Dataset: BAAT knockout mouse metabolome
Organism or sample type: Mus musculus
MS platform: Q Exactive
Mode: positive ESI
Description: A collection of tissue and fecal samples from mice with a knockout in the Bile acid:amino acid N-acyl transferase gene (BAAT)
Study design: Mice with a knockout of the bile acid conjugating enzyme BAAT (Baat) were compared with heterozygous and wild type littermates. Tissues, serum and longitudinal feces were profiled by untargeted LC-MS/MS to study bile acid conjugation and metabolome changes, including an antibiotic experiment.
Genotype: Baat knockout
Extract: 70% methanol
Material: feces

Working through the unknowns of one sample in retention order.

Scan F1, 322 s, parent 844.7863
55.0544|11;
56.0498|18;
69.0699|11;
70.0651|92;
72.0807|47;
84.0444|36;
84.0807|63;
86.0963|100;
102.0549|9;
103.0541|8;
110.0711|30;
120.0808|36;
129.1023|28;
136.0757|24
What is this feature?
Fragments with one fitting formula: 136.0757 C8H10NO+, 110.0711 C5H8N3+, 103.0541 C8H7+, 102.0549 C4H8NO2+, 86.0963 C5H12N+, 84.0807 C5H10N+, 84.0444 C4H6NO+, 72.0807 C4H10N+, 70.0651 C4H8N+, 69.0699 C5H9+, 56.0498 C3H6N+, 55.0544 C4H7+. Possible markers: 136.0757 (tyrosine immonium), 110.0711 (histidine immonium), 86.0963 (leucine or isoleucine immonium).

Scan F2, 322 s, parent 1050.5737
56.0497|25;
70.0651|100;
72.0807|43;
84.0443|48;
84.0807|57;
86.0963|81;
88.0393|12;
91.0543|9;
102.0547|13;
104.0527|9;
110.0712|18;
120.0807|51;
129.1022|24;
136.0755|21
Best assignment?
Fragments with one fitting formula: 136.0755 C8H10NO+, 110.0712 C5H8N3+, 102.0547 C4H8NO2+, 91.0543 C7H7+, 88.0393 C3H6NO2+, 86.0963 C5H12N+, 84.0807 C5H10N+, 84.0443 C4H6NO+, 72.0807 C4H10N+, 70.0651 C4H8N+, 56.0497 C3H6N+. Possible markers: 136.0755 (tyrosine immonium), 110.0712 (histidine immonium), 86.0963 (leucine or isoleucine immonium).

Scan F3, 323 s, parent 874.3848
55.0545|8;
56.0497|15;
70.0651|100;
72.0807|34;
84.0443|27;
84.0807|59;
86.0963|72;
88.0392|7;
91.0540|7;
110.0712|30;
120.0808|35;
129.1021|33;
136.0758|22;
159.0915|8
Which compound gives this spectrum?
Fragments with one fitting formula: 159.0915 C10H11N2+, 136.0758 C8H10NO+, 110.0712 C5H8N3+, 91.0540 C7H7+, 88.0392 C3H6NO2+, 86.0963 C5H12N+, 84.0807 C5H10N+, 84.0443 C4H6NO+, 72.0807 C4H10N+, 70.0651 C4H8N+, 56.0497 C3H6N+, 55.0545 C4H7+. Possible markers: 136.0758 (tyrosine immonium), 110.0712 (histidine immonium), 86.0963 (leucine or isoleucine immonium).

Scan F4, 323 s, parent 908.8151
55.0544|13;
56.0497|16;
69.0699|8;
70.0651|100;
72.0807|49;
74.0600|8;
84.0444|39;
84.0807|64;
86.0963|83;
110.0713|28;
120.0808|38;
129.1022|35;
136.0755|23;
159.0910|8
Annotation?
Fragments with one fitting formula: 159.0910 C10H11N2+, 136.0755 C8H10NO+, 110.0713 C5H8N3+, 86.0963 C5H12N+, 84.0807 C5H10N+, 84.0444 C4H6NO+, 74.0600 C3H8NO+, 72.0807 C4H10N+, 70.0651 C4H8N+, 69.0699 C5H9+, 56.0497 C3H6N+, 55.0544 C4H7+. Possible markers: 136.0755 (tyrosine immonium), 110.0713 (histidine immonium), 86.0963 (leucine or isoleucine immonium).

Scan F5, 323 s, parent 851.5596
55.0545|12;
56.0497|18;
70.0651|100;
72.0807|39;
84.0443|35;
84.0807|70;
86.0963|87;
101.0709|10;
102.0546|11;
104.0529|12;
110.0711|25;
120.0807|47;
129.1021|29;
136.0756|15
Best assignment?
Fragments with one fitting formula: 136.0756 C8H10NO+, 110.0711 C5H8N3+, 102.0546 C4H8NO2+, 101.0709 C4H9N2O+, 86.0963 C5H12N+, 84.0807 C5H10N+, 84.0443 C4H6NO+, 72.0807 C4H10N+, 70.0651 C4H8N+, 56.0497 C3H6N+, 55.0545 C4H7+. Possible markers: 110.0711 (histidine immonium), 86.0963 (leucine or isoleucine immonium), 84.0807 (lysine or pipecolate immonium).

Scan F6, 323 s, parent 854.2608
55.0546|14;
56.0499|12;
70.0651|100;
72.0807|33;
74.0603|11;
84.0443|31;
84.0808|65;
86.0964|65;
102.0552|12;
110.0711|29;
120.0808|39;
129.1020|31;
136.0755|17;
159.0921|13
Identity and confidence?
Fragments with one fitting formula: 159.0921 C10H11N2+, 136.0755 C8H10NO+, 110.0711 C5H8N3+, 102.0552 C4H8NO2+, 86.0964 C5H12N+, 84.0808 C5H10N+, 84.0443 C4H6NO+, 74.0603 C3H8NO+, 72.0807 C4H10N+, 70.0651 C4H8N+, 56.0499 C3H6N+, 55.0546 C4H7+. Possible markers: 136.0755 (tyrosine immonium), 110.0711 (histidine immonium), 86.0964 (leucine or isoleucine immonium).

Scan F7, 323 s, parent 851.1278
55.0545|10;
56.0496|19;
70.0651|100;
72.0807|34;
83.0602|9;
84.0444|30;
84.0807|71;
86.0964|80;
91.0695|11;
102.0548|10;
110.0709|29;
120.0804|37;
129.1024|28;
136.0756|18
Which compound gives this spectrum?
Fragments with one fitting formula: 136.0756 C8H10NO+, 110.0709 C5H8N3+, 102.0548 C4H8NO2+, 86.0964 C5H12N+, 84.0807 C5H10N+, 84.0444 C4H6NO+, 83.0602 C4H7N2+, 72.0807 C4H10N+, 70.0651 C4H8N+, 56.0496 C3H6N+, 55.0545 C4H7+. Possible markers: 136.0756 (tyrosine immonium), 110.0709 (histidine immonium), 86.0964 (leucine or isoleucine immonium).

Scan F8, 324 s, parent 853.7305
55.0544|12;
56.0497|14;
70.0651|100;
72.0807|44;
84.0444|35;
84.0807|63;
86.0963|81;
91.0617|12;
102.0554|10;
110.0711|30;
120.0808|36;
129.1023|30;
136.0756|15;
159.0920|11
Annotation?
Fragments with one fitting formula: 159.0920 C10H11N2+, 136.0756 C8H10NO+, 110.0711 C5H8N3+, 102.0554 C4H8NO2+, 86.0963 C5H12N+, 84.0807 C5H10N+, 84.0444 C4H6NO+, 72.0807 C4H10N+, 70.0651 C4H8N+, 56.0497 C3H6N+, 55.0544 C4H7+. Possible markers: 136.0756 (tyrosine immonium), 110.0711 (histidine immonium), 86.0963 (leucine or isoleucine immonium).

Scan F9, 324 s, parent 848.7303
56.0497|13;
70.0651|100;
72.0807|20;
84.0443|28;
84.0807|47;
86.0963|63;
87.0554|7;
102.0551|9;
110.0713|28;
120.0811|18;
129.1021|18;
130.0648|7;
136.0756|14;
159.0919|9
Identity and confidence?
Fragments with one fitting formula: 159.0919 C10H11N2+, 136.0756 C8H10NO+, 130.0648 C9H8N+, 110.0713 C5H8N3+, 102.0551 C4H8NO2+, 87.0554 C3H7N2O+, 86.0963 C5H12N+, 84.0807 C5H10N+, 84.0443 C4H6NO+, 72.0807 C4H10N+, 70.0651 C4H8N+, 56.0497 C3H6N+. Possible markers: 110.0713 (histidine immonium), 86.0963 (leucine or isoleucine immonium), 84.0807 (lysine or pipecolate immonium).

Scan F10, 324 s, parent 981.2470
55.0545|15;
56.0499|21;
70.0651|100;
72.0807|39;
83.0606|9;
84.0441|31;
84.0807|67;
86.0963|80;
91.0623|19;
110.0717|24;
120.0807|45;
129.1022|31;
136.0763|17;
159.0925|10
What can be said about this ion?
Fragments with one fitting formula: 86.0963 C5H12N+, 84.0807 C5H10N+, 84.0441 C4H6NO+, 83.0606 C4H7N2+, 72.0807 C4H10N+, 70.0651 C4H8N+, 56.0499 C3H6N+, 55.0545 C4H7+. Possible markers: 86.0963 (leucine or isoleucine immonium), 84.0807 (lysine or pipecolate immonium), 84.0441 (glutamate or glutamine fragment).

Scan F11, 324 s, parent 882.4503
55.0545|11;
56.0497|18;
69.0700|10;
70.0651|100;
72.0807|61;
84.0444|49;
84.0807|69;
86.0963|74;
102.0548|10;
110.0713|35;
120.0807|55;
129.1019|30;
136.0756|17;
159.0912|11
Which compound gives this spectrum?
Fragments with one fitting formula: 159.0912 C10H11N2+, 136.0756 C8H10NO+, 110.0713 C5H8N3+, 102.0548 C4H8NO2+, 86.0963 C5H12N+, 84.0807 C5H10N+, 84.0444 C4H6NO+, 72.0807 C4H10N+, 70.0651 C4H8N+, 69.0700 C5H9+, 56.0497 C3H6N+, 55.0545 C4H7+. Possible markers: 136.0756 (tyrosine immonium), 110.0713 (histidine immonium), 86.0963 (leucine or isoleucine immonium).

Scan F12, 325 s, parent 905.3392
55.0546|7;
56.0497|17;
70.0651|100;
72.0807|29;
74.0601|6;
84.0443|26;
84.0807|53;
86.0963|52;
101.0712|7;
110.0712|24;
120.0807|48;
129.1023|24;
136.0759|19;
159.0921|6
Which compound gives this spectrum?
Fragments with one fitting formula: 159.0921 C10H11N2+, 136.0759 C8H10NO+, 110.0712 C5H8N3+, 101.0712 C4H9N2O+, 86.0963 C5H12N+, 84.0807 C5H10N+, 84.0443 C4H6NO+, 74.0601 C3H8NO+, 72.0807 C4H10N+, 70.0651 C4H8N+, 56.0497 C3H6N+, 55.0546 C4H7+. Possible markers: 136.0759 (tyrosine immonium), 110.0712 (histidine immonium), 86.0963 (leucine or isoleucine immonium).

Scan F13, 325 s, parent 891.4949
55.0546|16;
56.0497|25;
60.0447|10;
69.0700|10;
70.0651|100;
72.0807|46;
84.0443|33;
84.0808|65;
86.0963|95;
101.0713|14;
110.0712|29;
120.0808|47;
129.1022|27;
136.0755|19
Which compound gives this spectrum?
Fragments with one fitting formula: 136.0755 C8H10NO+, 110.0712 C5H8N3+, 101.0713 C4H9N2O+, 86.0963 C5H12N+, 84.0808 C5H10N+, 84.0443 C4H6NO+, 72.0807 C4H10N+, 70.0651 C4H8N+, 69.0700 C5H9+, 60.0447 C2H6NO+, 56.0497 C3H6N+, 55.0546 C4H7+. Possible markers: 136.0755 (tyrosine immonium), 110.0712 (histidine immonium), 86.0963 (leucine or isoleucine immonium).

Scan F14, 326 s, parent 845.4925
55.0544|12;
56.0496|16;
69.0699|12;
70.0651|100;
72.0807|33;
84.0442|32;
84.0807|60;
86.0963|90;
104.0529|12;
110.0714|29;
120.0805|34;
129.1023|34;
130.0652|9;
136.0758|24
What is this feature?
Fragments with one fitting formula: 136.0758 C8H10NO+, 130.0652 C9H8N+, 110.0714 C5H8N3+, 86.0963 C5H12N+, 84.0807 C5H10N+, 84.0442 C4H6NO+, 72.0807 C4H10N+, 70.0651 C4H8N+, 69.0699 C5H9+, 56.0496 C3H6N+, 55.0544 C4H7+. Possible markers: 136.0758 (tyrosine immonium), 110.0714 (histidine immonium), 86.0963 (leucine or isoleucine immonium).

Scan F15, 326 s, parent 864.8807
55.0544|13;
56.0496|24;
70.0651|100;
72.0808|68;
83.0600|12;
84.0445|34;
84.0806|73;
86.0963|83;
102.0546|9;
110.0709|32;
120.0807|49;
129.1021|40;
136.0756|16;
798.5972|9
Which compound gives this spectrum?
Fragments with one fitting formula: 136.0756 C8H10NO+, 110.0709 C5H8N3+, 102.0546 C4H8NO2+, 86.0963 C5H12N+, 84.0806 C5H10N+, 84.0445 C4H6NO+, 83.0600 C4H7N2+, 72.0808 C4H10N+, 70.0651 C4H8N+, 56.0496 C3H6N+, 55.0544 C4H7+. Possible markers: 136.0756 (tyrosine immonium), 110.0709 (histidine immonium), 86.0963 (leucine or isoleucine immonium).

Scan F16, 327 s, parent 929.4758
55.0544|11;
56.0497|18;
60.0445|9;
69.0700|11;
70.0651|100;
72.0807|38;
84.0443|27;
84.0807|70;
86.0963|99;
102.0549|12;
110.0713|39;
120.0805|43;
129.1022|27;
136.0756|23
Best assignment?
Fragments with one fitting formula: 136.0756 C8H10NO+, 110.0713 C5H8N3+, 102.0549 C4H8NO2+, 86.0963 C5H12N+, 84.0807 C5H10N+, 84.0443 C4H6NO+, 72.0807 C4H10N+, 70.0651 C4H8N+, 69.0700 C5H9+, 60.0445 C2H6NO+, 56.0497 C3H6N+, 55.0544 C4H7+. Possible markers: 136.0756 (tyrosine immonium), 110.0713 (histidine immonium), 86.0963 (leucine or isoleucine immonium).

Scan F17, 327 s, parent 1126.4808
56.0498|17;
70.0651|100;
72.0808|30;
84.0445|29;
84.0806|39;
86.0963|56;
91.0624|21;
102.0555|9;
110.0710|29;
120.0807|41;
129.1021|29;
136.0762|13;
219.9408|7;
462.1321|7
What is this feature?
Fragments with one fitting formula: 136.0762 C8H10NO+, 110.0710 C5H8N3+, 102.0555 C4H8NO2+, 86.0963 C5H12N+, 84.0806 C5H10N+, 84.0445 C4H6NO+, 72.0808 C4H10N+, 70.0651 C4H8N+, 56.0498 C3H6N+. Possible markers: 110.0710 (histidine immonium), 86.0963 (leucine or isoleucine immonium), 84.0806 (lysine or pipecolate immonium).

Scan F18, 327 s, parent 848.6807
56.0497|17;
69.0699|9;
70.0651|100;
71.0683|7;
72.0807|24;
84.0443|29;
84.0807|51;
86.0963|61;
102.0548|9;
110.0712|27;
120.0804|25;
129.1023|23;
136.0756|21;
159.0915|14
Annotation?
Fragments with one fitting formula: 159.0915 C10H11N2+, 136.0756 C8H10NO+, 110.0712 C5H8N3+, 102.0548 C4H8NO2+, 86.0963 C5H12N+, 84.0807 C5H10N+, 84.0443 C4H6NO+, 72.0807 C4H10N+, 70.0651 C4H8N+, 69.0699 C5H9+, 56.0497 C3H6N+. Possible markers: 136.0756 (tyrosine immonium), 110.0712 (histidine immonium), 86.0963 (leucine or isoleucine immonium).

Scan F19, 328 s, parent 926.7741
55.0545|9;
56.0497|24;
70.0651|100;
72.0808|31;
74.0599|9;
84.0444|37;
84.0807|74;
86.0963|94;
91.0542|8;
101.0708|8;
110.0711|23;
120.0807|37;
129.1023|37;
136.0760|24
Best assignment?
Fragments with one fitting formula: 136.0760 C8H10NO+, 110.0711 C5H8N3+, 101.0708 C4H9N2O+, 91.0542 C7H7+, 86.0963 C5H12N+, 84.0807 C5H10N+, 84.0444 C4H6NO+, 74.0599 C3H8NO+, 72.0808 C4H10N+, 70.0651 C4H8N+, 56.0497 C3H6N+, 55.0545 C4H7+. Possible markers: 136.0760 (tyrosine immonium), 110.0711 (histidine immonium), 86.0963 (leucine or isoleucine immonium).

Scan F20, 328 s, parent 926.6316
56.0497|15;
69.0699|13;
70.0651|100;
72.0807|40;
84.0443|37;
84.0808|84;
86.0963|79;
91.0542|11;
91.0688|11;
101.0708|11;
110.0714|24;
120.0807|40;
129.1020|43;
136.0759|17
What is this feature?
Fragments with one fitting formula: 136.0759 C8H10NO+, 110.0714 C5H8N3+, 101.0708 C4H9N2O+, 91.0542 C7H7+, 86.0963 C5H12N+, 84.0808 C5H10N+, 84.0443 C4H6NO+, 72.0807 C4H10N+, 70.0651 C4H8N+, 69.0699 C5H9+, 56.0497 C3H6N+. Possible markers: 136.0759 (tyrosine immonium), 110.0714 (histidine immonium), 86.0963 (leucine or isoleucine immonium).

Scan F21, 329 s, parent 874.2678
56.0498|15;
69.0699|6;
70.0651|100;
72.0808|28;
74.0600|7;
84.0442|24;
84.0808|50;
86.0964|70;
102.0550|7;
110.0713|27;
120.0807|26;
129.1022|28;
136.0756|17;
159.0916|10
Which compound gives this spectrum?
Fragments with one fitting formula: 159.0916 C10H11N2+, 136.0756 C8H10NO+, 110.0713 C5H8N3+, 102.0550 C4H8NO2+, 86.0964 C5H12N+, 84.0808 C5H10N+, 84.0442 C4H6NO+, 74.0600 C3H8NO+, 72.0808 C4H10N+, 70.0651 C4H8N+, 69.0699 C5H9+, 56.0498 C3H6N+. Possible markers: 136.0756 (tyrosine immonium), 110.0713 (histidine immonium), 86.0964 (leucine or isoleucine immonium).

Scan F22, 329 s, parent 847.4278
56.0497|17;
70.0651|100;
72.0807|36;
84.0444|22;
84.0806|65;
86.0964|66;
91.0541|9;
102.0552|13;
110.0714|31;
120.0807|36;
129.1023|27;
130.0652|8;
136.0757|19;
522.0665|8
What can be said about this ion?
Fragments with one fitting formula: 136.0757 C8H10NO+, 130.0652 C9H8N+, 110.0714 C5H8N3+, 102.0552 C4H8NO2+, 91.0541 C7H7+, 86.0964 C5H12N+, 84.0806 C5H10N+, 84.0444 C4H6NO+, 72.0807 C4H10N+, 70.0651 C4H8N+, 56.0497 C3H6N+. Possible markers: 136.0757 (tyrosine immonium), 110.0714 (histidine immonium), 86.0964 (leucine or isoleucine immonium).

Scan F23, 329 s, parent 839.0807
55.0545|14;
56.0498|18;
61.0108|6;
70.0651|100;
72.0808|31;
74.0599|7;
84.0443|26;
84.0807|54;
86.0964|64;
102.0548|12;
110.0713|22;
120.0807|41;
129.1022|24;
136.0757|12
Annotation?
Fragments with one fitting formula: 136.0757 C8H10NO+, 110.0713 C5H8N3+, 102.0548 C4H8NO2+, 86.0964 C5H12N+, 84.0807 C5H10N+, 84.0443 C4H6NO+, 74.0599 C3H8NO+, 72.0808 C4H10N+, 70.0651 C4H8N+, 56.0498 C3H6N+, 55.0545 C4H7+. Possible markers: 110.0713 (histidine immonium), 86.0964 (leucine or isoleucine immonium), 84.0807 (lysine or pipecolate immonium).

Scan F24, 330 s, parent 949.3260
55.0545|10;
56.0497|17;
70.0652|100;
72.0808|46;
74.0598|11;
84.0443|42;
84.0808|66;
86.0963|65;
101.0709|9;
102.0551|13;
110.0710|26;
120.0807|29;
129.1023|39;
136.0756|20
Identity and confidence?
Fragments with one fitting formula: 136.0756 C8H10NO+, 110.0710 C5H8N3+, 102.0551 C4H8NO2+, 101.0709 C4H9N2O+, 86.0963 C5H12N+, 84.0808 C5H10N+, 84.0443 C4H6NO+, 74.0598 C3H8NO+, 72.0808 C4H10N+, 70.0652 C4H8N+, 56.0497 C3H6N+, 55.0545 C4H7+. Possible markers: 136.0756 (tyrosine immonium), 110.0710 (histidine immonium), 86.0963 (leucine or isoleucine immonium).

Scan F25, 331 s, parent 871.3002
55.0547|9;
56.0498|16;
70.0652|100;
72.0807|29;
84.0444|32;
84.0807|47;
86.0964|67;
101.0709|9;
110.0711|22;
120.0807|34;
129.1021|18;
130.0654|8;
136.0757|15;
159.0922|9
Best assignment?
Fragments with one fitting formula: 136.0757 C8H10NO+, 130.0654 C9H8N+, 110.0711 C5H8N3+, 101.0709 C4H9N2O+, 86.0964 C5H12N+, 84.0807 C5H10N+, 84.0444 C4H6NO+, 72.0807 C4H10N+, 70.0652 C4H8N+, 56.0498 C3H6N+, 55.0547 C4H7+. Possible markers: 110.0711 (histidine immonium), 86.0964 (leucine or isoleucine immonium), 84.0807 (lysine or pipecolate immonium).

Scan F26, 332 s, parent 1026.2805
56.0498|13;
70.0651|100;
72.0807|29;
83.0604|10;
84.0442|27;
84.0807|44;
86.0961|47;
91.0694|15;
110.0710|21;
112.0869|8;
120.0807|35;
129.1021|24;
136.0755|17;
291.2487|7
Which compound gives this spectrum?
Fragments with one fitting formula: 136.0755 C8H10NO+, 112.0869 C5H10N3+, 110.0710 C5H8N3+, 86.0961 C5H12N+, 84.0807 C5H10N+, 84.0442 C4H6NO+, 83.0604 C4H7N2+, 72.0807 C4H10N+, 70.0651 C4H8N+, 56.0498 C3H6N+. Possible markers: 136.0755 (tyrosine immonium), 110.0710 (histidine immonium), 86.0961 (leucine or isoleucine immonium).

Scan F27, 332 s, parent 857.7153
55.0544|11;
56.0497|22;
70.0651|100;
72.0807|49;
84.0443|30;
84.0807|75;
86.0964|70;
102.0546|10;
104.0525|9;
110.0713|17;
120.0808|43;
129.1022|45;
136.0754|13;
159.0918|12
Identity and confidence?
Fragments with one fitting formula: 159.0918 C10H11N2+, 136.0754 C8H10NO+, 110.0713 C5H8N3+, 102.0546 C4H8NO2+, 86.0964 C5H12N+, 84.0807 C5H10N+, 84.0443 C4H6NO+, 72.0807 C4H10N+, 70.0651 C4H8N+, 56.0497 C3H6N+, 55.0544 C4H7+. Possible markers: 110.0713 (histidine immonium), 86.0964 (leucine or isoleucine immonium), 84.0807 (lysine or pipecolate immonium).

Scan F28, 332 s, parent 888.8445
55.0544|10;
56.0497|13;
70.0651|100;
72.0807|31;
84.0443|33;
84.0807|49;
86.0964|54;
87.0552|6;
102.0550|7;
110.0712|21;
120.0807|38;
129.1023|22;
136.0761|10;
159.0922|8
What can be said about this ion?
Fragments with one fitting formula: 136.0761 C8H10NO+, 110.0712 C5H8N3+, 102.0550 C4H8NO2+, 87.0552 C3H7N2O+, 86.0964 C5H12N+, 84.0807 C5H10N+, 84.0443 C4H6NO+, 72.0807 C4H10N+, 70.0651 C4H8N+, 56.0497 C3H6N+, 55.0544 C4H7+. Possible markers: 110.0712 (histidine immonium), 86.0964 (leucine or isoleucine immonium), 84.0807 (lysine or pipecolate immonium).

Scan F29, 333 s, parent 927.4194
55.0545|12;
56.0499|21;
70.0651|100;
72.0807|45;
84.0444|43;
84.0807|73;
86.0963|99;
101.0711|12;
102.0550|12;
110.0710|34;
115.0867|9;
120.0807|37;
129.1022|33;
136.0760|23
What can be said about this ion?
Fragments with one fitting formula: 136.0760 C8H10NO+, 115.0867 C5H11N2O+, 110.0710 C5H8N3+, 102.0550 C4H8NO2+, 101.0711 C4H9N2O+, 86.0963 C5H12N+, 84.0807 C5H10N+, 84.0444 C4H6NO+, 72.0807 C4H10N+, 70.0651 C4H8N+, 56.0499 C3H6N+, 55.0545 C4H7+. Possible markers: 136.0760 (tyrosine immonium), 110.0710 (histidine immonium), 86.0963 (leucine or isoleucine immonium).
